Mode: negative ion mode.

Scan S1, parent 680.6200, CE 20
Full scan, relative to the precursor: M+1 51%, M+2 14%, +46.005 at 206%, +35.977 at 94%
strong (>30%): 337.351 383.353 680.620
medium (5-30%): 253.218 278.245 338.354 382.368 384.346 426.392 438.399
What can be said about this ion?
Ion C42H82NO5-, likely [M-H]- of C42H83NO5; structure open. Elutes at 5.7 min.
Peak formulas, by exact mass: 253.218 = C16H29O2-; 382.368 = C24H48NO2-; 383.353 = C24H47O3-; 384.346 = C23H46NO3-; 426.392 = C26H52NO3-; 438.399 = C27H52NO3-; 680.620 = C42H82NO5- precursor

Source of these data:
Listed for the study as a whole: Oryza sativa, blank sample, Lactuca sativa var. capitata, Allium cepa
Acquired on: Waters Xevo G2 Q-Tof
Sample: tissue: leaf, stem; organism: Cucurbita maxima; cultivar: Ebisu; growth med: soil (promix and vermiculite)
Study: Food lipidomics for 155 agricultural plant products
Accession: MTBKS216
